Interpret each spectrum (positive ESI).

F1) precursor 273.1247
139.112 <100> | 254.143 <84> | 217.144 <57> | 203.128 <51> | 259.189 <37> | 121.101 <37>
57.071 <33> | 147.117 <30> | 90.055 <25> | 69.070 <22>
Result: Fragments with one fitting formula: 147.117 C11H15+, 139.112 C9H15O+, 121.101 C9H13+, 90.055 C3H8NO2+, 69.070 C5H9+, 57.071 C4H9+. Retention 21.2 min.

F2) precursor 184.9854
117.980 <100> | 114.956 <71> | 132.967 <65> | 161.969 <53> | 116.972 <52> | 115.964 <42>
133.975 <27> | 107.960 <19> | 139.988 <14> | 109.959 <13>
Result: Likely inorganic or metal-containing ion. Retention 21.2 min.

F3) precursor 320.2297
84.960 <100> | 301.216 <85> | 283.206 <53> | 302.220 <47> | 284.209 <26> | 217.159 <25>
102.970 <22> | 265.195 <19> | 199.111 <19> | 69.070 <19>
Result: The ion is C20H31O3+. The selected precursor is its M+1 isotope peak. Retention 21.2 min.

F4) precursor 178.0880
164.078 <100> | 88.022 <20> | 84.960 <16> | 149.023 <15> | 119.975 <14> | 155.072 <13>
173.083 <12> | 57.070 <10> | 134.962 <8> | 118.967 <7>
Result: Fragments with one fitting formula: 57.070 C4H9+. Retention 21.2 min.

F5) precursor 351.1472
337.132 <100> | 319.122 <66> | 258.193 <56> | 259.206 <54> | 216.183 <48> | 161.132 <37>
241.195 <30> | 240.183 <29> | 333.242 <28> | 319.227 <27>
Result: Neutral losses: CH4O to 319.122. Fragments with one fitting formula: 161.132 C12H17+. Retention 21.2 min.

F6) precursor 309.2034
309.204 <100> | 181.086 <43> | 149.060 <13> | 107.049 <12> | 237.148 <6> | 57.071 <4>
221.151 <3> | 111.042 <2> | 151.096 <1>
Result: Likely formula C16H30O4 ([M+Na]+, ion C16H30NaO4+). Retention 21.2 min.

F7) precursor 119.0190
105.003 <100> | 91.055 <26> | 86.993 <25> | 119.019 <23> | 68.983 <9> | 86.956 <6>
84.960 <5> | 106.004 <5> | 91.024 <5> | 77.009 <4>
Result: Probably not a sample metabolite as such: magnesium adduct ion, MgC2H7O4+. Retention 21.2 min.

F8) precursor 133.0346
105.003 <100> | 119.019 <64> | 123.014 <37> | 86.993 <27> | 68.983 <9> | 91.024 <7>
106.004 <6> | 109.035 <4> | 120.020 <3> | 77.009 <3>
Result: Probably not a sample metabolite as such: magnesium adduct ion, MgC3H9O4+. Retention 21.2 min.

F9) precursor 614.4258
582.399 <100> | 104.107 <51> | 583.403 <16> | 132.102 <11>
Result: Neutral losses: CH4O to 582.399. Fragments with one fitting formula: 132.102 C6H14NO2+, 104.107 C5H14NO+. Candidate ion formulas, none certain: C33H60NO9+ (score 0.67, explains 85%). Retention 21.2 min.

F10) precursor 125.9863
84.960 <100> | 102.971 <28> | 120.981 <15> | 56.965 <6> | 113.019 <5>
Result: Probably not a sample metabolite as such: calcium adduct ion, CaC3H4NO2+. Retention 21.2 min.

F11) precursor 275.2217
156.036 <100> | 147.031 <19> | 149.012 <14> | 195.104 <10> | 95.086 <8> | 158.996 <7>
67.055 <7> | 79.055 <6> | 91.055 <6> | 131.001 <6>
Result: The ion is C15H31O4+. Some main peaks are unassigned, so the spectrum may be mixed. Retention 21.2 min.

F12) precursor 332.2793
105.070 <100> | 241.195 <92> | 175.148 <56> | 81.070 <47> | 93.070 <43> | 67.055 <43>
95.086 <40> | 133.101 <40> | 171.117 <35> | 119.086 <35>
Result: Tentative composition C18H38NO4+. This spectrum alone may not be enough to confirm it. Retention 21.2 min.
Assigned peaks: 67.055 C5H7+ | 81.070 C6H9+ | 93.070 C7H9+ | 95.086 C7H11+ | 105.070 C8H9+ | 119.086 C9H11+ | 133.101 C10H13+ | 171.117 C13H15+ | 175.148 C13H19+

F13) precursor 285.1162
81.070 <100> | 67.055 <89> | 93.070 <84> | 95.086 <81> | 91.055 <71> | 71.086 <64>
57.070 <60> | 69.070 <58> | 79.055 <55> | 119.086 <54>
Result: Fragments with one fitting formula: 119.086 C9H11+, 95.086 C7H11+, 93.070 C7H9+, 91.055 C7H7+, 81.070 C6H9+, 79.055 C6H7+, 71.086 C5H11+, 69.070 C5H9+, 67.055 C5H7+, 57.070 C4H9+. Candidate ion formulas, none certain: C14H21O4S+ (score 0.25, explains 92%). Retention 21.2 min.

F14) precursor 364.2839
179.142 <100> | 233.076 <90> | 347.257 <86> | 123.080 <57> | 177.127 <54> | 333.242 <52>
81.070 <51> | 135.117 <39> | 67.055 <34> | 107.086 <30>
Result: Likely formula C22H34O3 ([M+NH4]+, ion C22H38NO3+). Retention 21.3 min.
Assigned peaks: 67.055 C5H7+ | 81.070 C6H9+ | 107.086 C8H11+ | 123.080 C8H11O+ | 135.117 C10H15+ | 177.127 C12H17O+ | 333.242 C21H33O3+

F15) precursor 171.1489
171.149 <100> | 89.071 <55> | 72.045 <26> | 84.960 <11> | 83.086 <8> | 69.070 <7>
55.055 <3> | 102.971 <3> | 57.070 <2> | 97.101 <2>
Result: [M+H]+ of C9H18N2O; best candidate, uncertain: 3-Cyclohexyl-1,1-dimethylurea, CN(C)C(=O)NC1CCCCC1. Retention 21.3 min.
Assigned peaks: 55.055 C4H7+ | 69.070 C5H9+ | 72.045 C3H6NO+ | 83.086 C6H11+ | 89.071 C3H9N2O+ | 171.149 precursor
Candidates for C9H18N2O [M+H]+, with the chance of each: 3-Cyclohexyl-1,1-dimethylurea, CN(C)C(=O)NC1CCCCC1 (0.62) | none of these (0.38)

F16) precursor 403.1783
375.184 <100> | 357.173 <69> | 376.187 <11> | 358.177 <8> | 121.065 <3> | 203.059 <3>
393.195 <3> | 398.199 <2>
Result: Neutral losses: CO to 375.184, CH2O2 to 357.173. Candidate ion formulas, none certain: C22H28ClN2O3+ (score 0.56, explains 59%); C19H31O7S+ (score 0.19, explains 61%). The first would be C22H27ClN2O3 as [M+H]+. If C22H28ClN2O3+: fragments: 375.184 C21H28ClN2O2+, 357.173 C21H26ClN2O+. Retention 21.3 min.

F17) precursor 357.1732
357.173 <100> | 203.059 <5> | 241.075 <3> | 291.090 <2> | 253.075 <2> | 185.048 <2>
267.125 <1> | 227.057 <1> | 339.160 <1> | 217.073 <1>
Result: Probably not a sample metabolite as such: calcium adduct ion, CaC18H27N3O2+. Retention 21.3 min.

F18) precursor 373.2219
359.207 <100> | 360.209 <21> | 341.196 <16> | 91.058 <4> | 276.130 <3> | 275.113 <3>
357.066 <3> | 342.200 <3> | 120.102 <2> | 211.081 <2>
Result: Neutral losses: CH4O to 341.196. Candidate ion formulas, none certain: C19H33O7+ (score 0.33, explains 44%). Retention 21.3 min.

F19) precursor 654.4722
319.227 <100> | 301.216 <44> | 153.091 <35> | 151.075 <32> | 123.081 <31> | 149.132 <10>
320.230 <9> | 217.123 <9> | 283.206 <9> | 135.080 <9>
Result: Candidate ion formulas, none certain: C40H64NO6+ (score 0.79, explains 92%). If C40H64NO6+: peaks explained: 319.227 C20H31O3+, 301.216 C20H29O2+, 283.206 C20H27O+, 217.123 C14H17O2+, 153.091 C9H13O2+, 151.075 C9H11O2+, 149.132 C11H17+, 135.080 C9H11O+, 123.081 C8H11O+. Retention 21.3 min.

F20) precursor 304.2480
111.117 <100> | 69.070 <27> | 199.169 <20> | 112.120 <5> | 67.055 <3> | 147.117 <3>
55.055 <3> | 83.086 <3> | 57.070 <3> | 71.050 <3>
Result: [M+NH4]+ of C16H30O4, probably 2,2,4-Trimethyl-1,3-pentadienol diisobutyrate, CC(C)C(=O)OCC(C)(C)C(OC(=O)C(C)C)C(C)C. Class: Carboxylic acids and derivatives. Retention 21.3 min.
Assigned peaks: 69.070 C5H9+ | 111.117 C8H15+ | 199.169 C12H23O2+
Candidates for C16H30O4 [M+NH4]+, with the chance of each: 2,2,4-Trimethyl-1,3-pentadienol diisobutyrate, CC(C)C(=O)OCC(C)(C)C(OC(=O)C(C)C)C(C)C (0.84) | (3-butanoyloxy-2,2,4-trimethylpentyl) butanoate, CCCC(=O)OCC(C)(C)C(OC(=O)CCC)C(C)C (0.04) | none of these (0.12)

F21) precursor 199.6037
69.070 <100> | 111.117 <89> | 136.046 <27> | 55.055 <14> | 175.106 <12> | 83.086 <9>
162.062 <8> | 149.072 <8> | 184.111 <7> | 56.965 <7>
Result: Not annotated. Retention 21.3 min.

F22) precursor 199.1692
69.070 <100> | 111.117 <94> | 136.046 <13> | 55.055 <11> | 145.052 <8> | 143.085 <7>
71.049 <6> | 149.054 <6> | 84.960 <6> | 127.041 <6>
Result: Likely formula C12H22O2 ([M+H]+, ion C12H23O2+). Retention 21.3 min.
Assigned peaks: 55.055 C4H7+ | 69.070 C5H9+ | 71.049 C4H7O+ | 111.117 C8H15+

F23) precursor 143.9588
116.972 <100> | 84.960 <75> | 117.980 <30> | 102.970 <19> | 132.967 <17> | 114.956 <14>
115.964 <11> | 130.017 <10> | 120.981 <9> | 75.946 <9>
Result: Likely inorganic or metal-containing ion. Retention 21.3 min.

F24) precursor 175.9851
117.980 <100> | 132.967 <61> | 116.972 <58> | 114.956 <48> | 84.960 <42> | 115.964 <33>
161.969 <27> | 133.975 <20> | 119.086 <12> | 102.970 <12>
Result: Likely inorganic or metal-containing ion. Retention 21.3 min.

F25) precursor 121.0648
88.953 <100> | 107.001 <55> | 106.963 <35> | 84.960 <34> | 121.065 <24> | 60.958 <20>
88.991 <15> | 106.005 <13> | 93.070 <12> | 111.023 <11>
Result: The ion is C8H9O+. May be an in-source fragment. Some main peaks are unassigned, so the spectrum may be mixed. Retention 21.3 min.

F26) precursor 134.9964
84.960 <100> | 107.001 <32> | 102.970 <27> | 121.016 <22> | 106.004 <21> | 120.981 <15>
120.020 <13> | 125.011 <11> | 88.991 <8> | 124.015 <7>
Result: Likely metal adduct ion. Retention 21.3 min.

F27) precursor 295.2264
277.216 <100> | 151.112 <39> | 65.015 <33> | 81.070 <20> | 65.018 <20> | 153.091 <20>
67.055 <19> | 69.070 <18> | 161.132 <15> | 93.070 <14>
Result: Likely formula C18H30O3 ([M+H]+, ion C18H31O3+). Retention 21.3 min.
Assigned peaks: 67.055 C5H7+ | 69.070 C5H9+ | 81.070 C6H9+ | 93.070 C7H9+ | 151.112 C10H15O+ | 153.091 C9H13O2+ | 161.132 C12H17+ | 277.216 C18H29O2+

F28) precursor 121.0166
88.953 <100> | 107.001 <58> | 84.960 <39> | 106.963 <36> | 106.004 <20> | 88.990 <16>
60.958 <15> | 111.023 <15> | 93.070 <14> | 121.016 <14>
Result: Neutral losses: CH4O to 88.990. Retention 21.4 min.

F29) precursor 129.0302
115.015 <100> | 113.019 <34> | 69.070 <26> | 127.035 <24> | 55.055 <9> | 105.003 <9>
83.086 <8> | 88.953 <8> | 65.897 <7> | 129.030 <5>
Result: Not annotated. Retention 21.4 min.

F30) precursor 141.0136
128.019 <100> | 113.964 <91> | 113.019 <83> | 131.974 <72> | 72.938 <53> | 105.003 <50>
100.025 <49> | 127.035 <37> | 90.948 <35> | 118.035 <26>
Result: Likely inorganic or metal-containing ion. A better scan would help confirm this. Retention 21.4 min.

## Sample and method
Source: Pavona decussata
MS platform: ThermoTM Q-ExactiveTM mass spectrometer
Preparation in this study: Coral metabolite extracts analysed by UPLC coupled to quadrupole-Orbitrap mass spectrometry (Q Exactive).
Material: coral
Dataset: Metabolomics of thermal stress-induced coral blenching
